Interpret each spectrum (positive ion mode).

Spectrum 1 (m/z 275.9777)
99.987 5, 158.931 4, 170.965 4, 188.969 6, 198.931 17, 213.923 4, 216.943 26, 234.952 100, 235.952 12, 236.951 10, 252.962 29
Likely inorganic or metal-containing ion. Elutes at 3.6 min.

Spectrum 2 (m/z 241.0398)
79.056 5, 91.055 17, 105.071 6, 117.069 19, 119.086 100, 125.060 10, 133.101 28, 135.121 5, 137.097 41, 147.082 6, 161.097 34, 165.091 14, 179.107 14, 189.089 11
Low-mass fragments fit 125.060 C7H9O2+, 105.071 C8H9+. Elutes at 3.4 min.

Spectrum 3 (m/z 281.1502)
110.070 8, 114.066 10, 146.064 6, 147.092 100 (C9H11N2+), 159.074 5, 164.005 6, 201.044 6, 202.021 6, 281.150 56 (C14H21N2O4+ precursor)
[M+H]+ of C14H20N2O4; a weak lead is Tyrosyl-Valine, CC(C)C(NC(=O)C(N)Cc1ccc(O)cc1)C(=O)O or something close to it. Class: Carboxylic acids and derivatives. A better scan would help confirm this. Elutes at 2.8 min.

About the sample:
Organism or sample type: Mus musculus
MS platform: maXis
Study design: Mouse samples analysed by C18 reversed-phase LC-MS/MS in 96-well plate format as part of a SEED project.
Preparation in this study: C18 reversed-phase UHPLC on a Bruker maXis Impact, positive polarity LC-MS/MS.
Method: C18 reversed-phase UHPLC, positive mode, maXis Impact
Data set: SEED - select analysis files
Repository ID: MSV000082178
